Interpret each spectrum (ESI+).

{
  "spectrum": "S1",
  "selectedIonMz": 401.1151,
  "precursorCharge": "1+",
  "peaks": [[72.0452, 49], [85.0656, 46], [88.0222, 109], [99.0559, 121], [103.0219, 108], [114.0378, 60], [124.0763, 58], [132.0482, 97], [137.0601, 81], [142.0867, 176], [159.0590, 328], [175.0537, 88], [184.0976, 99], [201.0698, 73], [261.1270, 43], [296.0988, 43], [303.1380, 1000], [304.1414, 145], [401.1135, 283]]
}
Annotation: [M+H]+ of C13H25N2O8PS; a weak lead is S-acetylphosphopantotheine, CC(=O)SCCNC(=O)CCNC(=O)C(O)C(C)(C)COP(=O)(O)O or something close to it. Confidence 0.52. Observed at 2.1 min.
Peak assignments: 72.0452 C3H6NO+; 85.0656 C5H9O+; 88.0222 C3H6NS+; 99.0559 C4H7N2O+; 103.0219 C4H7OS+; 114.0378 C5H8NS+; 124.0763 C7H10NO+; 132.0482 C5H10NOS+; 137.0601 C8H9O2+; 142.0867 C7H12NO2+; 159.0590 C6H11N2OS+; 184.0976 C9H14NO3+; 201.0698 C8H13N2O2S+; 261.1270 C12H22O4P+ loss of CH4N2O4S; 303.1380 C13H23N2O4S+ loss of H3PO4; 401.1135 C13H26N2O8PS+ precursor
Candidates for C13H25N2O8PS [M+H]+, with the chance of each: S-acetylphosphopantotheine, CC(=O)SCCNC(=O)CCNC(=O)C(O)C(C)(C)COP(=O)(O)O (0.40); other (0.60)

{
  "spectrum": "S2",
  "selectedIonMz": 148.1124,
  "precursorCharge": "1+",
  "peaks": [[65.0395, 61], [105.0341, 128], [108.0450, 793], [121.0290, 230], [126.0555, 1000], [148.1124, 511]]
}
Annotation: Tentative composition C10H14N+. Some main peaks are unassigned, so the spectrum may be mixed. Observed at 2.1 min.

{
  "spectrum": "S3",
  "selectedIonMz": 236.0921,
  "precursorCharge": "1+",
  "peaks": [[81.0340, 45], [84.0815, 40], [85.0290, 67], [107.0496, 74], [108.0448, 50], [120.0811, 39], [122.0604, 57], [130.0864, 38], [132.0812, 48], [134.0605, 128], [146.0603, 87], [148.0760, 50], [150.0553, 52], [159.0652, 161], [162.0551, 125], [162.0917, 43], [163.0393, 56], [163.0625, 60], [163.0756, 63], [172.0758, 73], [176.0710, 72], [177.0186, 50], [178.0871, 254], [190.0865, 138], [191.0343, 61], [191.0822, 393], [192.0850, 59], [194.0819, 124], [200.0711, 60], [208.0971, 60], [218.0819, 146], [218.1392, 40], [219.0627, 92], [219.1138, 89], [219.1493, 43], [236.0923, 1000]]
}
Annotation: Ion formula C12H14NO4+; adduct and structure open. Confidence 0.99. Observed at 2.1 min.
Peak assignments: 81.0340 C5H5O+ loss of C7H9NO3; 84.0815 C5H10N+ loss of C7H4O4; 85.0290 C4H5O2+ loss of C8H9NO2; 107.0496 C7H7O+ loss of C5H7NO3; 108.0448 C6H6NO+ loss of C6H8O3; 120.0811 C8H10N+ loss of C4H4O4; 122.0604 C7H8NO+ loss of C5H6O3; 132.0812 C9H10N+ loss of C3H4O4; 134.0605 C8H8NO+ loss of C4H6O3; 146.0603 C9H8NO+ loss of C3H6O3; 148.0760 C9H10NO+ loss of C3H4O3; 150.0553 C8H8NO2+ loss of C4H6O2; 159.0652 C7H11O4+ loss of C5H3N; 162.0551 C9H8NO2+ loss of C3H6O2; 162.0917 C10H12NO+ loss of C2H2O3; 163.0393 C9H7O3+ loss of C3H7NO; 163.0756 C10H11O2+ loss of C2H3NO2; 172.0758 C11H10NO+ loss of CH2O2 + H2O; 176.0710 C10H10NO2+ loss of C2H4O2; 177.0186 C9H5O4+ loss of C3H9N; 178.0871 C10H12NO2+ loss of C2H2O2; 190.0865 C11H12NO2+ loss of CH2O2; 191.0343 C10H7O4+ loss of C2H7N; 194.0819 C10H12NO3+ loss of C2H2O; 200.0711 C12H10NO2+ loss of 2 H2O; 208.0971 C11H14NO3+ loss of CO; 218.0819 C12H12NO3+ loss of H2O; 236.0923 C12H14NO4+ precursor

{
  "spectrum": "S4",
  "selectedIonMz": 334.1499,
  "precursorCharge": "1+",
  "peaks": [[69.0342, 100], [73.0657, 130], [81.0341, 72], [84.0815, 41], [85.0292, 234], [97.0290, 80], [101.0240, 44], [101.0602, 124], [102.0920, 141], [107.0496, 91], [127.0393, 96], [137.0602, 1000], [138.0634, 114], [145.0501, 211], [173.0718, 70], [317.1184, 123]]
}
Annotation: Tentative composition C14H24NO8+. Confidence 0.87. Observed at 2.1 min.
Peak assignments: 69.0342 C4H5O+; 73.0657 C4H9O+; 81.0341 C5H5O+; 84.0815 C5H10N+; 85.0292 C4H5O2+; 97.0290 C5H5O2+; 101.0240 C4H5O3+; 101.0602 C5H9O2+; 102.0920 C5H12NO+; 107.0496 C7H7O+; 127.0393 C6H7O3+; 137.0602 C8H9O2+ loss of C6H15NO6; 145.0501 C6H9O4+ loss of C8H15NO4

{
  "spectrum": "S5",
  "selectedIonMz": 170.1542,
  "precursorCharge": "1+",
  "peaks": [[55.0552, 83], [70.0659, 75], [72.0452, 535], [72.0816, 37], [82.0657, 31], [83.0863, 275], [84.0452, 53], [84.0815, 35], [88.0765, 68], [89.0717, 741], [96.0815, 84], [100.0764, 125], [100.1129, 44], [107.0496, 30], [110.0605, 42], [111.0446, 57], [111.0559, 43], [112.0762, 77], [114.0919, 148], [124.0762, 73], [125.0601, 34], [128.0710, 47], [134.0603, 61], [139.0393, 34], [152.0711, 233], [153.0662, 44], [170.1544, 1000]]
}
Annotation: Ion C10H20NO+, likely [M+H]+ of C10H19NO; structure open. Confidence 0.85. Observed at 2.1 min.
Peak assignments: 55.0552 C4H7+ loss of C6H13NO; 70.0659 C4H8N+ loss of C6H12O; 72.0452 C3H6NO+ loss of C7H14; 72.0816 C4H10N+ loss of C6H10O; 82.0657 C5H8N+ loss of C5H12O; 83.0863 C6H11+ loss of C4H9NO; 84.0452 C4H6NO+ loss of C6H14; 84.0815 C5H10N+ loss of C5H10O; 88.0765 C4H10NO+ loss of C6H10; 96.0815 C6H10N+ loss of C4H10O; 100.0764 C5H10NO+ loss of C5H10; 100.1129 C6H14N+ loss of C4H6O; 112.0762 C6H10NO+ loss of C4H10; 114.0919 C6H12NO+ loss of C4H8; 170.1544 C10H20NO+ precursor

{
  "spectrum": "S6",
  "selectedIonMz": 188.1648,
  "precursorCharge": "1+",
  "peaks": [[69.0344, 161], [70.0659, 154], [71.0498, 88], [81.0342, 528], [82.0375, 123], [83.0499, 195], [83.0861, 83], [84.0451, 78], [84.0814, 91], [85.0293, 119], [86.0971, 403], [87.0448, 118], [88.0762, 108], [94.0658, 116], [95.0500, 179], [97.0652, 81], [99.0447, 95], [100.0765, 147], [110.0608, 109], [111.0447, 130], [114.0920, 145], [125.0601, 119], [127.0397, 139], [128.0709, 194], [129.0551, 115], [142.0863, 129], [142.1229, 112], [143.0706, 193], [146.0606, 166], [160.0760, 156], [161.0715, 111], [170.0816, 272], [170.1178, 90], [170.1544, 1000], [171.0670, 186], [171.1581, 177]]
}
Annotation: Ion C10H22NO2+, likely [M+H]+ of C10H21NO2; structure open. Confidence 0.80. Observed at 2.1 min.
Peak assignments: 69.0344 C4H5O+ loss of C6H17NO; 70.0659 C4H8N+ loss of C6H14O2; 71.0498 C4H7O+ loss of C6H15NO; 81.0342 C5H5O+ loss of C5H17NO; 83.0499 C5H7O+ loss of C5H15NO; 83.0861 C6H11+ loss of C4H11NO2; 84.0451 C4H6NO+ loss of C6H16O; 84.0814 C5H10N+ loss of C5H12O2; 85.0293 C4H5O2+ loss of C6H17N; 86.0971 C5H12N+ loss of C5H10O2; 87.0448 C4H7O2+ loss of C6H15N; 88.0762 C4H10NO+ loss of C6H12O; 94.0658 C6H8N+ loss of C4H14O2; 95.0500 C6H7O+ loss of C4H15NO; 97.0652 C6H9O+ loss of C4H13NO; 99.0447 C5H7O2+ loss of C5H15N; 100.0765 C5H10NO+ loss of C5H12O; 114.0920 C6H12NO+ loss of C4H10O; 142.1229 C8H16NO+ loss of C2H6O; 170.1544 C10H20NO+ loss of H2O

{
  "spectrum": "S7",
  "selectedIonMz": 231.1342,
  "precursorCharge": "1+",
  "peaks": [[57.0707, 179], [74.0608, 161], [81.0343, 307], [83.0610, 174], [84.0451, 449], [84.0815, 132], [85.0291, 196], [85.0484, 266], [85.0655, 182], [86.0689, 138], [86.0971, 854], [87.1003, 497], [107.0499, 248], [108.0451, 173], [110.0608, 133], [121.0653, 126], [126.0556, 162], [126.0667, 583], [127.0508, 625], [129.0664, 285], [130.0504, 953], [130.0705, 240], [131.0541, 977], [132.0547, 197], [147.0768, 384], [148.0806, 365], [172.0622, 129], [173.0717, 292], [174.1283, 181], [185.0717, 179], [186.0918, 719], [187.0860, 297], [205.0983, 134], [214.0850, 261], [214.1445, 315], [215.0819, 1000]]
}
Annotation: Tentative composition C10H19N2O4+. Observed at 2.1 min.

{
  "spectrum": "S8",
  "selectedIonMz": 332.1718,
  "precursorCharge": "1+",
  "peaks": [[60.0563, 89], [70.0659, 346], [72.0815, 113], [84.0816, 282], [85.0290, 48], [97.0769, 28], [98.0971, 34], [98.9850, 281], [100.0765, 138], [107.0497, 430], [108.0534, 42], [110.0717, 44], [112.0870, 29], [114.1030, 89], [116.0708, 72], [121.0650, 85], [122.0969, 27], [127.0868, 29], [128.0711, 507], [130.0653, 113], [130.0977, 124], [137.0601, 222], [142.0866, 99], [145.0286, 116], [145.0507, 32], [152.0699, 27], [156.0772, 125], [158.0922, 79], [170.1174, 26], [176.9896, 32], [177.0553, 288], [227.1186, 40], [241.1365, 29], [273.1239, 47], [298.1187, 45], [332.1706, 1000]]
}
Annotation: Small ions: 156.0772 C6H10N3O2+, 145.0507 C6H9O4+, 142.0866 C7H12NO2+, 128.0711 C6H10NO2+, 127.0868 C6H11N2O+, 122.0969 C8H12N+, 121.0650 C8H9O+, 116.0708 C5H10NO2+, 114.1030 C5H12N3+, 110.0717 C5H8N3+, 107.0497 C7H7O+, 100.0765 C5H10NO+, 98.0971 C6H12N+, 97.0769 C5H9N2+, 85.0290 C4H5O2+, 84.0816 C5H10N+, 72.0815 C4H10N+, 70.0659 C4H8N+. Possible markers: 84.0816 (lysine or pipecolate immonium), 70.0659 (proline immonium). Tentative formulas, best first: C15H26NO7+ (score 0.19, explains 65%). Observed at 2.1 min.

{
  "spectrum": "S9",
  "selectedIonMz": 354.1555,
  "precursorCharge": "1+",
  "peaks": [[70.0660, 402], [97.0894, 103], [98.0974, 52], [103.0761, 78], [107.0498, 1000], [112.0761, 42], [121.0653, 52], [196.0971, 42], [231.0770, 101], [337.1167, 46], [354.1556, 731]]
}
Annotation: Tentative composition C17H24NO7+. Confidence 0.65. Observed at 2.1 min.
Peak assignments: 70.0660 C4H8N+; 98.0974 C6H12N+; 103.0761 C5H11O2+; 107.0498 C7H7O+; 112.0761 C6H10NO+; 121.0653 C8H9O+; 196.0971 C10H14NO3+ loss of C7H10O4; 354.1556 C17H24NO7+ precursor

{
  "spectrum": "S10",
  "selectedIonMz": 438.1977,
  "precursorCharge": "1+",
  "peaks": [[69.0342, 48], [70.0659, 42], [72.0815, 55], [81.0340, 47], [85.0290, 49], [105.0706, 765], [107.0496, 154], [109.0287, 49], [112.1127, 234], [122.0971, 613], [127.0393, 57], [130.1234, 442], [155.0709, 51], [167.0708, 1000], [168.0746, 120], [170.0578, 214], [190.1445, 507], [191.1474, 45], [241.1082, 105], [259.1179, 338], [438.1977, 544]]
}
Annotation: Ion formula C18H32NO11+; adduct and structure open. This scan alone may not settle the call. Confidence 0.92. Observed at 2.1 min.
Peak assignments: 69.0342 C4H5O+; 81.0340 C5H5O+; 85.0290 C4H5O2+; 105.0706 C8H9+; 107.0496 C7H7O+; 109.0287 C6H5O2+; 127.0393 C6H7O3+; 155.0709 C8H11O3+; 167.0708 C9H11O3+; 170.0578 C8H10O4+•; 190.1445 C9H20NO3+; 241.1082 C12H17O5+ loss of C6H15NO6; 438.1977 C18H32NO11+ precursor

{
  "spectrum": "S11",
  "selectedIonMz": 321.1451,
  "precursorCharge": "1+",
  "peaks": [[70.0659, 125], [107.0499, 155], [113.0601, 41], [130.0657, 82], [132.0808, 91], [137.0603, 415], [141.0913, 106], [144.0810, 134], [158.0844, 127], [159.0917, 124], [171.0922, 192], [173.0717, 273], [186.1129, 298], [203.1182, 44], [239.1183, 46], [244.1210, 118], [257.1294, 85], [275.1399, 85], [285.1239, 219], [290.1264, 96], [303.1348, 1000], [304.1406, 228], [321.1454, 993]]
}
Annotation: Ion C16H21N2O5+, likely [M+H]+ of C16H20N2O5; structure open. This scan alone may not settle the call. Confidence 0.75. Observed at 2.1 min.
Peak assignments: 70.0659 C4H8N+; 107.0499 C7H7O+; 113.0601 C6H9O2+; 130.0657 C9H8N+ loss of C7H13NO5; 132.0808 C9H10N+ loss of C7H11NO5; 137.0603 C8H9O2+ loss of C8H12N2O3; 141.0913 C8H13O2+ loss of C8H8N2O3; 144.0810 C10H10N+ loss of C6H11NO5; 158.0844 C10H10N2+•; 159.0917 C10H11N2+ loss of C6H10O5; 171.0922 C11H11N2+ loss of C5H10O5; 173.0717 C10H9N2O+ loss of C6H12O4; 186.1129 C9H16NO3+ loss of C7H5NO2; 203.1182 C12H15N2O+ loss of C4H6O4; 239.1183 C15H15N2O+ loss of CH6O4; 244.1210 C14H16N2O2+•; 257.1294 C15H17N2O2+ loss of CH2O2 + H2O; 275.1399 C15H19N2O3+ loss of CH2O2; 285.1239 C16H17N2O3+ loss of 2 H2O; 303.1348 C16H19N2O4+ loss of H2O; 321.1454 C16H21N2O5+ precursor

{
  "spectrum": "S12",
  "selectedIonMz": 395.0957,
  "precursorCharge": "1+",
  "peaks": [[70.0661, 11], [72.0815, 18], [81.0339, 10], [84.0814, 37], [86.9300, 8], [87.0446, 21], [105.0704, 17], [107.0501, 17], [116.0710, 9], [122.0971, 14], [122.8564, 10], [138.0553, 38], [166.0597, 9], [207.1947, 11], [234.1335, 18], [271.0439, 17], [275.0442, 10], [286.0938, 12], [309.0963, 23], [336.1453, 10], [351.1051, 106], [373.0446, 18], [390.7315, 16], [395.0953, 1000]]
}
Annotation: Neutral losses: C3H2O3 to 309.0963. Small ions: 138.0553 C7H8NO2+, 122.0971 C8H12N+, 116.0710 C5H10NO2+, 107.0501 C7H7O+, 105.0704 C8H9+, 87.0446 C4H7O2+, 84.0814 C5H10N+, 81.0339 C5H5O+, 72.0815 C4H10N+. Possible markers: 84.0814 (lysine or pipecolate immonium). Observed at 2.1 min.

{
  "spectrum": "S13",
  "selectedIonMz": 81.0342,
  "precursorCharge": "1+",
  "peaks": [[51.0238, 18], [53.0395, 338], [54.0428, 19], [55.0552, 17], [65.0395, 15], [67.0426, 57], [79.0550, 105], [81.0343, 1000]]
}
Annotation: Tentative composition C5H5O+. Confidence 0.75. Observed at 2.1 min.
Peak assignments: 51.0238 C4H3+ loss of CH2O; 53.0395 C4H5+ loss of CO; 81.0343 C5H5O+ precursor

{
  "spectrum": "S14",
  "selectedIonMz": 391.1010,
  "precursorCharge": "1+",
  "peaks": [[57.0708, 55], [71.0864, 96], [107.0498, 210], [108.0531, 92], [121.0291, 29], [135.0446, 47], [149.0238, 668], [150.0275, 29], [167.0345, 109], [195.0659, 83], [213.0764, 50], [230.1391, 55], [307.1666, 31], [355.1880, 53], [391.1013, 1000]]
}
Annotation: Tentative composition C14H24KO10+. This ion alone may not settle the call. Confidence 0.64. Observed at 2.1 min.
Peak assignments: 57.0708 C4H9+; 71.0864 C5H11+; 107.0498 C7H7O+; 121.0291 C7H5O2+; 135.0446 C8H7O2+; 149.0238 C8H5O3+; 167.0345 C8H7O4+; 195.0659 C10H11O4+ loss of C4H13KO6; 213.0764 C10H13O5+ loss of C4H11KO5; 391.1013 C14H24KO10+ precursor

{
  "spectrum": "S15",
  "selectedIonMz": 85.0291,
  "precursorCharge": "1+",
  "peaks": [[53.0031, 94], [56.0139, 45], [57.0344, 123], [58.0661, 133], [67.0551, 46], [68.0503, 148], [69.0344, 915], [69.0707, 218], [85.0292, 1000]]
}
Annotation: Tentative composition C4H5O2+. Observed at 2.1 min.

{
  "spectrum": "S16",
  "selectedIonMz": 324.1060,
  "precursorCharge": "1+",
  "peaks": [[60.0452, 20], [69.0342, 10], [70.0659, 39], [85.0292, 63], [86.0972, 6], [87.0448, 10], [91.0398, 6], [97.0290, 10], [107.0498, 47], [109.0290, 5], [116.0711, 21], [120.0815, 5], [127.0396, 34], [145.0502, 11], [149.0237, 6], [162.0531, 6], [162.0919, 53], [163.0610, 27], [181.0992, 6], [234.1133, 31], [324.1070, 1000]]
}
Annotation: Ion C13H19NNaO7+, likely [M+Na]+ of C13H19NO7; structure open. This ion alone may not settle the call. Confidence 0.80. Observed at 2.1 min.
Peak assignments: 60.0452 C2H6NO+; 69.0342 C4H5O+; 70.0659 C4H8N+; 85.0292 C4H5O2+; 86.0972 C5H12N+; 87.0448 C4H7O2+; 91.0398 C3H7O3+; 97.0290 C5H5O2+; 107.0498 C7H7O+; 109.0290 C6H5O2+; 116.0711 C5H10NO2+; 120.0815 C8H10N+; 127.0396 C6H7O3+ loss of C7H12NNaO4; 145.0502 C6H9O4+ loss of C7H10NNaO3; 149.0237 C8H5O3+ loss of C5H14NNaO4; 162.0531 C7H9NNaO2+ loss of C6H10O5; 162.0919 C10H12NO+ loss of C3H7NaO6; 163.0610 C6H11O5+ loss of C7H8NNaO2; 324.1070 C13H19NNaO7+ precursor

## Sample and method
Sample origin: Cyrtopodium glutiniferum
Mass spectrometer: Q Exactive Plus
Study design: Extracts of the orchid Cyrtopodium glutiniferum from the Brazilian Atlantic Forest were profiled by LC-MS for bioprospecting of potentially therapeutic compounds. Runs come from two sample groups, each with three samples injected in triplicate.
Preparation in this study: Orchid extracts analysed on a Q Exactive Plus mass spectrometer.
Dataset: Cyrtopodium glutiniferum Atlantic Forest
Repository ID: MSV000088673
